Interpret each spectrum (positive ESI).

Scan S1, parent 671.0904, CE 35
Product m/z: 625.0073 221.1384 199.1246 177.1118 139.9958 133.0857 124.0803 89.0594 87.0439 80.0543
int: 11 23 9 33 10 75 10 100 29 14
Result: Small ions: 89.0594 C4H9O2+, 87.0439 C4H7O2+. Often a marker: 89.0594 (polyethylene glycol unit); isomers are possible. The spectrum may be mixed. Retention 1.4 min.

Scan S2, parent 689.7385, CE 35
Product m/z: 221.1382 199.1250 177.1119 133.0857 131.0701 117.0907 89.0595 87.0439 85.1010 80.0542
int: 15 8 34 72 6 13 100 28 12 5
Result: Small ions: 131.0701 C6H11O3+, 117.0907 C6H13O2+, 89.0595 C4H9O2+, 87.0439 C4H7O2+, 85.1010 C6H13+. Often a marker: 89.0595 (polyethylene glycol unit); isomers are possible. Retention 1.4 min.

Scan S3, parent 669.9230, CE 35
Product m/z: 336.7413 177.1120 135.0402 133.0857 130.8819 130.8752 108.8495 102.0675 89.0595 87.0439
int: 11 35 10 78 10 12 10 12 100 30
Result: Small ions: 89.0595 C4H9O2+, 87.0439 C4H7O2+. Often a marker: 89.0595 (polyethylene glycol unit); isomers are possible. Retention 1.4 min.

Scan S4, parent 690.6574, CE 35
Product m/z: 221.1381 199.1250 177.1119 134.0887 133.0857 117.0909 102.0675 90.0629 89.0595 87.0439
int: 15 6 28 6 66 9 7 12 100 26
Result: Small ions: 117.0909 C6H13O2+, 89.0595 C4H9O2+, 87.0439 C4H7O2+. Often a marker: 89.0595 (polyethylene glycol unit); isomers are possible. The spectrum may be mixed. Retention 1.4 min.

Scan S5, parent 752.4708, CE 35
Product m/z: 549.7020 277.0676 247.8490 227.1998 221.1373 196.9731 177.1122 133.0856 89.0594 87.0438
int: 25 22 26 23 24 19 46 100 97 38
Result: Small ions: 89.0594 C4H9O2+, 87.0438 C4H7O2+. Often a marker: 89.0594 (polyethylene glycol unit); isomers are possible. Retention 1.4 min.

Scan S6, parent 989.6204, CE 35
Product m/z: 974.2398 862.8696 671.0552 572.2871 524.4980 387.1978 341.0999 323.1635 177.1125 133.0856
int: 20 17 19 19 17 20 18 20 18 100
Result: No confident match or formula. Retention 1.4 min.

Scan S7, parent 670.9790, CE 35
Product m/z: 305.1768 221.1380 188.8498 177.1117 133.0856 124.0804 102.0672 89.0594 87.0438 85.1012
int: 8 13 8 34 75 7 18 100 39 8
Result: Small ions: 89.0594 C4H9O2+, 87.0438 C4H7O2+, 85.1012 C6H13+. Often a marker: 89.0594 (polyethylene glycol unit); isomers are possible. Retention 1.4 min.

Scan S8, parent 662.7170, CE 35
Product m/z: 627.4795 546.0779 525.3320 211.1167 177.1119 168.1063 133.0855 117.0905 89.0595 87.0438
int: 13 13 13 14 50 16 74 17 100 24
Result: Small ions: 117.0905 C6H13O2+, 89.0595 C4H9O2+, 87.0438 C4H7O2+. Often a marker: 89.0595 (polyethylene glycol unit); isomers are possible. Retention 1.4 min.

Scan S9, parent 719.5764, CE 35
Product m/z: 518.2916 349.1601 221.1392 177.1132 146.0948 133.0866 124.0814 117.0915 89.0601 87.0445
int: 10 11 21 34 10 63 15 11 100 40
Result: Small ions: 89.0601 C4H9O2+, 87.0445 C4H7O2+. Often a marker: 89.0601 (polyethylene glycol unit); isomers are possible. Retention 1.4 min.

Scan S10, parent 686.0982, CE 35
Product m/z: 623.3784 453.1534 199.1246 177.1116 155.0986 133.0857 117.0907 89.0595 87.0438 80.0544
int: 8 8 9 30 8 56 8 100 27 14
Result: Small ions: 117.0907 C6H13O2+, 89.0595 C4H9O2+, 87.0438 C4H7O2+. Often a marker: 89.0595 (polyethylene glycol unit); isomers are possible. Retention 1.4 min.

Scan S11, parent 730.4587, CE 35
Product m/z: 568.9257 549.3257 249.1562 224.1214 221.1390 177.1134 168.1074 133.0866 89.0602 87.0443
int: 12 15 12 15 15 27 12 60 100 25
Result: Small ions: 89.0602 C4H9O2+, 87.0443 C4H7O2+. Often a marker: 89.0602 (polyethylene glycol unit); isomers are possible. Retention 1.4 min.

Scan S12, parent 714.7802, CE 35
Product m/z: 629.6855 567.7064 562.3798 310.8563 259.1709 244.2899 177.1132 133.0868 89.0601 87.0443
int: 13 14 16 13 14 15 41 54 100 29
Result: Small ions: 89.0601 C4H9O2+, 87.0443 C4H7O2+. Often a marker: 89.0601 (polyethylene glycol unit); isomers are possible. The spectrum may be mixed. Retention 1.4 min.

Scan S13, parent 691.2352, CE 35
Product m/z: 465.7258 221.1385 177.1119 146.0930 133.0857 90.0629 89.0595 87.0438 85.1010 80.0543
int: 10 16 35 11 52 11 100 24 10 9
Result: Small ions: 89.0595 C4H9O2+, 87.0438 C4H7O2+, 85.1010 C6H13+. Often a marker: 89.0595 (polyethylene glycol unit); isomers are possible. Formula candidates: C32H39N2O15+ 0.11. Retention 1.4 min.

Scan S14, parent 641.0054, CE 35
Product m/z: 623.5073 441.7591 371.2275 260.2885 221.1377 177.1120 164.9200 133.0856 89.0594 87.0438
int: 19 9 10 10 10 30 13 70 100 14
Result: Small ions: 89.0594 C4H9O2+, 87.0438 C4H7O2+. Often a marker: 89.0594 (polyethylene glycol unit); isomers are possible. The spectrum may be mixed. Retention 1.4 min.

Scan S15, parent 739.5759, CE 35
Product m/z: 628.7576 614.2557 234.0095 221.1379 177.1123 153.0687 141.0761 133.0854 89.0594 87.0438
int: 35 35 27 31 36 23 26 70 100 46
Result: Small ions: 141.0761 C5H9N4O+, 89.0594 C4H9O2+, 87.0438 C4H7O2+. Often a marker: 89.0594 (polyethylene glycol unit); isomers are possible. Retention 1.4 min.

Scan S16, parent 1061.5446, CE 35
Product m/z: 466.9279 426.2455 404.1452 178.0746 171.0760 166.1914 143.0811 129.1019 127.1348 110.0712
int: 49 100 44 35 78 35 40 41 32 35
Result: Small ions: 171.0760 C7H11N2O3+, 143.0811 C6H11N2O2+, 129.1019 C6H13N2O+, 110.0712 C5H8N3+. Often a marker: 110.0712 (histidine immonium); isomers are possible. Retention 1.5 min.

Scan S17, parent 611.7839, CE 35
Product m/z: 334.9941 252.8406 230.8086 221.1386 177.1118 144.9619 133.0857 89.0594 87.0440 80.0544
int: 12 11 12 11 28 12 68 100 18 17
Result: Small ions: 89.0594 C4H9O2+, 87.0440 C4H7O2+. Often a marker: 89.0594 (polyethylene glycol unit); isomers are possible. Retention 1.5 min.

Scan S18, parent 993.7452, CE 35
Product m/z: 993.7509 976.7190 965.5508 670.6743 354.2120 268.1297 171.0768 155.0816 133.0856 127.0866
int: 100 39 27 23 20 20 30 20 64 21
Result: Precursor loses NH3 to 976.7190. Small ions: 155.0816 C7H11N2O2+, 127.0866 C6H11N2O+. Retention 1.5 min.

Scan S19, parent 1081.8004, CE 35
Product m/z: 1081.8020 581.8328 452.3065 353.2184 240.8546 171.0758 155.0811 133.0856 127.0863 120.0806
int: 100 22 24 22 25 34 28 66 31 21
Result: Small ions: 171.0758 C7H11N2O3+, 155.0811 C7H11N2O2+, 127.0863 C6H11N2O+, 120.0806 C8H10N+. Often a marker: 120.0806 (phenylalanine immonium); isomers are possible. Retention 1.5 min.

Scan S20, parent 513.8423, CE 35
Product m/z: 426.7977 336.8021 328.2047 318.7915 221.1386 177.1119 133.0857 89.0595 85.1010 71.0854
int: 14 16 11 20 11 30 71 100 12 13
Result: Likely inorganic or metal-containing ion. This scan alone may not settle the call. (p = 0.77). Retention 1.5 min.

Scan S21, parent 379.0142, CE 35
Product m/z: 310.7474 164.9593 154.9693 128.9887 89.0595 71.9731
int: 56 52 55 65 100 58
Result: Likely inorganic or metal-containing ion. (p = 0.65). Retention 1.5 min.

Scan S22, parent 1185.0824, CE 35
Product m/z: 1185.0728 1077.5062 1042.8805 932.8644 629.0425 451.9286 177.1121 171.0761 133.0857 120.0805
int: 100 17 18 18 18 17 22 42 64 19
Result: Small ions: 171.0761 C7H11N2O3+, 120.0805 C8H10N+. Often a marker: 120.0805 (phenylalanine immonium); isomers are possible. Retention 1.5 min.

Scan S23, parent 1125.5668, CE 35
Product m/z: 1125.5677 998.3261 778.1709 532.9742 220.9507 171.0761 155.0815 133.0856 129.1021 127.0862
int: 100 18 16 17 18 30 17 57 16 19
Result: Small ions: 171.0761 C7H11N2O3+, 155.0815 C7H11N2O2+, 129.1021 C6H13N2O+, 127.0862 C6H11N2O+. Retention 1.5 min.

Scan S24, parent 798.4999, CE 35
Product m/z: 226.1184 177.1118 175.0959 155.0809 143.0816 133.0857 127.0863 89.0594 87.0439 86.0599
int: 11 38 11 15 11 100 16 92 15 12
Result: Tentative composition C35H76NO18+. (p = 0.65). Retention 1.5 min.
Annotated peaks: 87.0439: C4H7O2+ | 89.0594: C4H9O2+ | 175.0959: C8H15O4+
Possible structures for C35H72O18 [M+NH4]+ (probability): COCCOCCOCCOCCOCCOCCOCCOCCOCCOCCOCCOCCOCCOCCOCCOCCOCCO, p=17% | OCCOCCOCCOCCOCCOCCOCCOCCOCCCOCCOCCOCCOCCOCCOCCOCCOCCO (in silico), p=4% | something else, p=79%

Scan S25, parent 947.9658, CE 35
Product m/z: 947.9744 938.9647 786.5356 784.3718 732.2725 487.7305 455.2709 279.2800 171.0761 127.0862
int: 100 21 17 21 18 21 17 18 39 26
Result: Small ions: 171.0761 C7H11N2O3+, 127.0862 C6H11N2O+. The spectrum may be mixed. Retention 1.5 min.

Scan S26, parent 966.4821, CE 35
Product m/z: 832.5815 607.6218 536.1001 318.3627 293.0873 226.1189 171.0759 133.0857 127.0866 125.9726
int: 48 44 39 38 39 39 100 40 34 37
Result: Small ions: 171.0759 C7H11N2O3+, 127.0866 C6H11N2O+. Retention 1.6 min.

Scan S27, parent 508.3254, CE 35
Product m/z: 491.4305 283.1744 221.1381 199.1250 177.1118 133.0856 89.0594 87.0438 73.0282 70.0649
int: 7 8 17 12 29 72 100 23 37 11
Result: Formula candidates: C28H46NO7+ 0.52. Under C28H46NO7+: fragments: 283.1744 C12H27O7+, 87.0438 C4H7O2+, 73.0282 C3H5O2+, 70.0649 C4H8N+. Retention 1.6 min.

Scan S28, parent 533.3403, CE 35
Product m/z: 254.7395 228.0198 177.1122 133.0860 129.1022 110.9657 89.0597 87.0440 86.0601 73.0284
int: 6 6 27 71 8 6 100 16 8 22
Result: Small ions: 129.1022 C6H13N2O+, 89.0597 C4H9O2+, 87.0440 C4H7O2+, 86.0601 C4H8NO+, 73.0284 C3H5O2+. Often a marker: 89.0597 (polyethylene glycol unit); isomers are possible. Retention 1.6 min.

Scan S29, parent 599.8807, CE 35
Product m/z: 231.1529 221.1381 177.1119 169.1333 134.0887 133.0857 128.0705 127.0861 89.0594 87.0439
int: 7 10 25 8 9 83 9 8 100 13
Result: Small ions: 169.1333 C9H17N2O+, 128.0705 C6H10NO2+, 127.0861 C6H11N2O+, 89.0594 C4H9O2+, 87.0439 C4H7O2+. Often a marker: 89.0594 (polyethylene glycol unit); isomers are possible. The spectrum may be mixed. Retention 1.6 min.

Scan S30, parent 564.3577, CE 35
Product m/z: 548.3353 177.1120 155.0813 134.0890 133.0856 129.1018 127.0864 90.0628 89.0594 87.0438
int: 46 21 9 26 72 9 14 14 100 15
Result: [M+NH4]+ of C24H50O13; probably dodecaethylene glycol, OCCOCCOCCOCCOCCOCCOCCOCCOCCOCCOCCOCCO or a near isomer. This scan alone may not settle the call. (p = 0.78). Retention 1.6 min.
Annotated peaks: 87.0438: C4H7O2+ | 89.0594: C4H9O2+
Possible structures for C24H50O13 [M+NH4]+ (probability): dodecaethylene glycol, OCCOCCOCCOCCOCCOCCOCCOCCOCCOCCOCCOCCO, p=48% | something else, p=52%

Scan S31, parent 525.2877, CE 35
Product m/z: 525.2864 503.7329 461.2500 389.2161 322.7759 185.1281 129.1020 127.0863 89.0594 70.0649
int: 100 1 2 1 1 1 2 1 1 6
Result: Small ions: 129.1020 C6H13N2O+, 127.0863 C6H11N2O+, 89.0594 C4H9O2+, 70.0649 C4H8N+. Often a marker: 89.0594 (polyethylene glycol unit), 70.0649 (proline immonium); isomers are possible. Retention 1.7 min.

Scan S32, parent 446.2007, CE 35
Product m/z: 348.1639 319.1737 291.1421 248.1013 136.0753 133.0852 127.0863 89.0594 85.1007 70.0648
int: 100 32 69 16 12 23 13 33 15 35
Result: Tentative composition C19H29N5NaO6+. Another ion of the same compound would help confirm this. (p = 0.77) The spectrum may be mixed. Retention 1.7 min.
Annotated peaks: 70.0648: C4H8N+ | 85.1007: C6H13+ | 89.0594: C4H9O2+ | 127.0863: C6H11N2O+ | 136.0753: C8H10NO+ | 248.1013: C12H17NaO4+• | 291.1421: C12H20N4NaO3+ | 319.1737: C14H24N4NaO3+ | 348.1639: C14H23N5NaO4+ (C5H6O2 lost)

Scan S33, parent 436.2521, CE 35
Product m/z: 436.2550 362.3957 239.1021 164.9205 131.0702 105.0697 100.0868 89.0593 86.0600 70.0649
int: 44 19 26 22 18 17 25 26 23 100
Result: Small ions: 131.0702 C6H11O3+, 105.0697 C8H9+, 100.0868 C4H10N3+, 89.0593 C4H9O2+, 86.0600 C4H8NO+, 70.0649 C4H8N+. Often a marker: 89.0593 (polyethylene glycol unit), 70.0649 (proline immonium); isomers are possible. Retention 1.7 min.

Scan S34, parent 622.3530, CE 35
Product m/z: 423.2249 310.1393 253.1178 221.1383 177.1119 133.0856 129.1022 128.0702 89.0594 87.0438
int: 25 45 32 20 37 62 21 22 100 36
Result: Small ions: 129.1022 C6H13N2O+, 128.0702 C6H10NO2+, 89.0594 C4H9O2+, 87.0438 C4H7O2+. Often a marker: 89.0594 (polyethylene glycol unit); isomers are possible. Formula candidates: C28H52N3O12+ 0.42. The spectrum may be mixed. Retention 1.7 min.

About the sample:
MS platform: Obitrap ID-X Tribrid
Method: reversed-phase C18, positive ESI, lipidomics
Run type: pooled QC
Sample: material: Bone
Project: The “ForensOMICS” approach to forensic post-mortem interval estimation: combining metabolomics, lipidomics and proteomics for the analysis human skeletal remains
